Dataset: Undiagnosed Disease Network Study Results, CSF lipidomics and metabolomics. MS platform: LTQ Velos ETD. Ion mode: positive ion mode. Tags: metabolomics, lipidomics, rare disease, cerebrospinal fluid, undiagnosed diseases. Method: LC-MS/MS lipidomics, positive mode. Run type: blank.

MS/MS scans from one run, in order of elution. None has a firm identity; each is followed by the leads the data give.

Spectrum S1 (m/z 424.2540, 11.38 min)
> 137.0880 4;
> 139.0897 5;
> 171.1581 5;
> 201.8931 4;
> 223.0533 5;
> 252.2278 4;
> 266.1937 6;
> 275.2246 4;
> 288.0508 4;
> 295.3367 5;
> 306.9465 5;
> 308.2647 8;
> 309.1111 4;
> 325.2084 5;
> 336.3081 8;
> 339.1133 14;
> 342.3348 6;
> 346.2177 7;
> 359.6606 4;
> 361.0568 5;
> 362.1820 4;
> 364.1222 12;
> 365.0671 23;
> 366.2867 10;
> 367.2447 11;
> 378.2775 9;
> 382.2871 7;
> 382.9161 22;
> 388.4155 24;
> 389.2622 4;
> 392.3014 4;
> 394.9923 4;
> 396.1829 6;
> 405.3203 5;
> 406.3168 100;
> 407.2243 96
Tentative composition C20H42NO4S2+. This ion alone may not settle the call. Much of the strong signal is not assigned to this ion.

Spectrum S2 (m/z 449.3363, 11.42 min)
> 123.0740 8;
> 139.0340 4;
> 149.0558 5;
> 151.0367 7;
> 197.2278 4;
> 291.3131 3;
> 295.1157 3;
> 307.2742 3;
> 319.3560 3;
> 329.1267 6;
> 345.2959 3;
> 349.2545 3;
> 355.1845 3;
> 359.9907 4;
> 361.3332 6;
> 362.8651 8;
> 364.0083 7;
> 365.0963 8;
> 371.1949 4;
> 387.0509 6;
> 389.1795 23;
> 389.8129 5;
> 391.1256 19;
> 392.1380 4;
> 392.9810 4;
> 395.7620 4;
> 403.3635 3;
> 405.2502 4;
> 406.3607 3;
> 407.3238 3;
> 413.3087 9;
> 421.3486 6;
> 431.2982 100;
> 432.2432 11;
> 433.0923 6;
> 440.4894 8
Tentative composition C26H45N2O4+. A better scan would help confirm this. Much of the strong signal is not assigned to this ion.

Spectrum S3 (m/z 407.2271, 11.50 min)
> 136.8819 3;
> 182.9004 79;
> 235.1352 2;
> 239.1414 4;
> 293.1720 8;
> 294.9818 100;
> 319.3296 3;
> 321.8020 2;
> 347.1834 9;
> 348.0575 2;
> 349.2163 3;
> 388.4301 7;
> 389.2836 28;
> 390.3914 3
Tentative composition C20H39O4S2+. A better scan would help confirm this. Much of the strong signal is not assigned to this ion.

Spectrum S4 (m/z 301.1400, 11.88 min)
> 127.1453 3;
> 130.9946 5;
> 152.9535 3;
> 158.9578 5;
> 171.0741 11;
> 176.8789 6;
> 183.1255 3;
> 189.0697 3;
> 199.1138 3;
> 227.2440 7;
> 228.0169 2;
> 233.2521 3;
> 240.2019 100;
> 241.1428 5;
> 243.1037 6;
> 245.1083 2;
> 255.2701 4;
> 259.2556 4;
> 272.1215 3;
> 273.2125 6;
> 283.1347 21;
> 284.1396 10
Tentative composition C16H22NaO4+. A better scan would help confirm this.

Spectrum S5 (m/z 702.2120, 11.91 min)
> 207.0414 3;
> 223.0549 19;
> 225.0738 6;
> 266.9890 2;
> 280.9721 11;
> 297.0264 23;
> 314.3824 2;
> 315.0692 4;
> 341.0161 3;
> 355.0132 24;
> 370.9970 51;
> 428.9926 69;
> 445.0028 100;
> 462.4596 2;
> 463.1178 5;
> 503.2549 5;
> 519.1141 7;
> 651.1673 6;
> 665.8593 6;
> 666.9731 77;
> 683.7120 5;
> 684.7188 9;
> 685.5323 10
Reads as siloxane background ion. A better scan would help confirm this. Estimated probability 0.93.

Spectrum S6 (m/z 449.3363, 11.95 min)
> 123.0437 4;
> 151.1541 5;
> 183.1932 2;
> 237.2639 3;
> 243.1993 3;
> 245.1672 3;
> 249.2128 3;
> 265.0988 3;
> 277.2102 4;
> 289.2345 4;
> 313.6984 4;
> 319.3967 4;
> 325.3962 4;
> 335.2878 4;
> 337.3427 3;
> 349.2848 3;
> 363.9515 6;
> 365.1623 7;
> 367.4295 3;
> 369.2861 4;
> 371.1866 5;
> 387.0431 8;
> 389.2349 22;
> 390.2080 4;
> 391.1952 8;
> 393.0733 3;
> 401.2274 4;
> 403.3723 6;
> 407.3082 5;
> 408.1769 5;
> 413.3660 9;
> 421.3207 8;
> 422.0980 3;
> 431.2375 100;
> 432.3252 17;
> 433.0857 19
Tentative composition C26H45N2O4+. A better scan would help confirm this. Much of the strong signal is not assigned to this ion.

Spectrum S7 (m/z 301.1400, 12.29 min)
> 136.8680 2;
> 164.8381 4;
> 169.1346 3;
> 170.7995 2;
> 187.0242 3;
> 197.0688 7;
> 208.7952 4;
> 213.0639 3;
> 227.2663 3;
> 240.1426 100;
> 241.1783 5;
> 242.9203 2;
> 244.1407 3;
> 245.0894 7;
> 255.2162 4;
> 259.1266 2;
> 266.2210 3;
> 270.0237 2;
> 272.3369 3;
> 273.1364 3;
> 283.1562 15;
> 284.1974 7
Tentative composition C16H22NaO4+. A better scan would help confirm this.

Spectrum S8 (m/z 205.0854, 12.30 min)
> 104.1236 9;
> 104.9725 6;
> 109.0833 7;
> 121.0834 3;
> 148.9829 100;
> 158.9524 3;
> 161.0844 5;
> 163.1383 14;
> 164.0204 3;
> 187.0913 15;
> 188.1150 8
Tentative composition C12H13O3+. A better scan would help confirm this. Much of the strong signal is not assigned to this ion.

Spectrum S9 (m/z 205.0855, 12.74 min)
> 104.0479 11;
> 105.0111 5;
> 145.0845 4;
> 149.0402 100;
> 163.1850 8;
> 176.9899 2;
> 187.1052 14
Tentative composition C12H13O3+. A better scan would help confirm this. Much of the strong signal is not assigned to this ion.

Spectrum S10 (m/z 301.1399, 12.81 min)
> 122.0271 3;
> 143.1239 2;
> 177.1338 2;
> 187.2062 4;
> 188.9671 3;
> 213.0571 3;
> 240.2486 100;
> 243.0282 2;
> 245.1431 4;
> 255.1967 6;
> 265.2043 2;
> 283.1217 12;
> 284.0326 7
Tentative composition C16H22NaO4+. A better scan would help confirm this.

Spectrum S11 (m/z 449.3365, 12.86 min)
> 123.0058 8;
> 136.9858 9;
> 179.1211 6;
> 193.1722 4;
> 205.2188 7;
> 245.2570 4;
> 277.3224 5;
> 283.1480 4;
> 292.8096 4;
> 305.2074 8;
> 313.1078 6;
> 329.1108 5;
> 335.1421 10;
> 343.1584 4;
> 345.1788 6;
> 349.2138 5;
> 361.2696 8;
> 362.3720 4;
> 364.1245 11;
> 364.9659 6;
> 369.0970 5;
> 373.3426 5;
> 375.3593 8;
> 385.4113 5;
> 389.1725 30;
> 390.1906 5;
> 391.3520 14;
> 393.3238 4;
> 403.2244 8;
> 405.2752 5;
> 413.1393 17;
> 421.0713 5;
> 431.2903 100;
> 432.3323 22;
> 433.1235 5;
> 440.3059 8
Tentative composition C26H45N2O4+. A better scan would help confirm this. Much of the strong signal is not assigned to this ion.

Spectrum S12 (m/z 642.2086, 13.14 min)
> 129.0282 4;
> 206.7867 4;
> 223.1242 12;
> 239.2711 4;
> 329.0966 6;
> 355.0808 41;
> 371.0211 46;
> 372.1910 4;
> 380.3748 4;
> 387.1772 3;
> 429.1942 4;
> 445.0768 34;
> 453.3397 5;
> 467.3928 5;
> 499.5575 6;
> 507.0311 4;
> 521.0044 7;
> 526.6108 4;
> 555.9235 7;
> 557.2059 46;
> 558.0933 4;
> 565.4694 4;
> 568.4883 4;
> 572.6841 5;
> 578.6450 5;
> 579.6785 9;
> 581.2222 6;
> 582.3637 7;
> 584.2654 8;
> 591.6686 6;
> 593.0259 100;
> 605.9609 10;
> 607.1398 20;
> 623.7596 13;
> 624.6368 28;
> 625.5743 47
Reads as siloxane background ion. A better scan would help confirm this. Estimated probability 0.93.

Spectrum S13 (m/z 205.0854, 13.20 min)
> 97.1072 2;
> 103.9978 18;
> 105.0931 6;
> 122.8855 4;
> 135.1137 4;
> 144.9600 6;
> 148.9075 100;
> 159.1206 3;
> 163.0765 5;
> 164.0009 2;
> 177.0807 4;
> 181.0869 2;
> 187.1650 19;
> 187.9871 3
Tentative composition C12H13O3+. A better scan would help confirm this. Much of the strong signal is not assigned to this ion.

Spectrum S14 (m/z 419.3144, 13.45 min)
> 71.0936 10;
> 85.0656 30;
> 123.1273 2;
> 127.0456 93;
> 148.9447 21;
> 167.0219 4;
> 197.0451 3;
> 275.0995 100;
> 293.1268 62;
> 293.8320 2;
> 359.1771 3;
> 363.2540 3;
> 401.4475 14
Tentative composition C26H43O4+. A better scan would help confirm this. Much of the strong signal is not assigned to this ion.

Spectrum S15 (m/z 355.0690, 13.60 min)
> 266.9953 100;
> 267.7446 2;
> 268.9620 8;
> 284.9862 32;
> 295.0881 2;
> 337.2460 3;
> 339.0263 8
Reads as siloxane background ion. A better scan would help confirm this. Estimated probability 0.93.

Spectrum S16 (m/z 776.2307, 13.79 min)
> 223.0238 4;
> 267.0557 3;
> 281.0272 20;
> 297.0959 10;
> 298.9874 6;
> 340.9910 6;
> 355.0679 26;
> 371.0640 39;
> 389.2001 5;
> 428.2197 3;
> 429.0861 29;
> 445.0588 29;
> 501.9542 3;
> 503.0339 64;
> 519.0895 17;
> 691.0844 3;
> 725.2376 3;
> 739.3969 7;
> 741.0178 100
Reads as siloxane background ion. A better scan would help confirm this. Estimated probability 0.93.
